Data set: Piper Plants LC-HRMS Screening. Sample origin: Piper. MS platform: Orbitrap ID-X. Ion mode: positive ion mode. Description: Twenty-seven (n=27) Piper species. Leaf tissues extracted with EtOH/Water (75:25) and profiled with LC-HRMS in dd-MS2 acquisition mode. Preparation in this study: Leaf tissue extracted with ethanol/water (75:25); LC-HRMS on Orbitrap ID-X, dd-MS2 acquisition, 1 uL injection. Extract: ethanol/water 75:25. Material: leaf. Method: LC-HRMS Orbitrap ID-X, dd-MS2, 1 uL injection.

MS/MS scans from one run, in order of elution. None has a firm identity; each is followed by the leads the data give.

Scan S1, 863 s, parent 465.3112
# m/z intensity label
87.0440 3
89.0594 100
106.0285 32 C6H4NO+
121.0649 5 C8H9O+
123.0552 18 C6H7N2O+
133.0858 34
177.1110 5
177.1518 3
255.1131 27 C15H15N2O2+
396.3463 3
Ion formula probably C29H41N2O3+. Estimated probability 0.66.

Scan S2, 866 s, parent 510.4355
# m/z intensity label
87.0444 6 C4H7O2+
89.0600 100
90.0634 4
133.0866 45
177.1126 8
184.8304 3
208.1344 4
239.1496 4
283.1761 7
303.8188 5
371.2436 3
393.9919 3
402.1510 3
424.3692 4
510.4347 43 C27H60NO7+ (precursor)
Likely formula C27H56O7 ([M+NH4]+, ion C27H60NO7+). This scan alone may not settle the call. Estimated probability 0.86.
Candidates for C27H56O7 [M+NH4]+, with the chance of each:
- CCCCCCCCCCCCCCCOCCOCCOCCOCCOCCOCCO (0.29)
- CCCCCCCCCCCCCC(C)OCCOCCOCCOCCOCCOCCO (in silico) (0.05)
- other (0.66)

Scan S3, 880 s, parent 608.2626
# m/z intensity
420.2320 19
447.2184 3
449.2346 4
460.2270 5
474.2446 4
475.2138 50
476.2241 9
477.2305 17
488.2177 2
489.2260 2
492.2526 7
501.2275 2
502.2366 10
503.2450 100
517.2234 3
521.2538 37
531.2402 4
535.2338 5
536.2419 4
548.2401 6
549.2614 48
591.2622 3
Candidate ion formulas, none certain: C35H39NNaO7+, score 0.08. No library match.
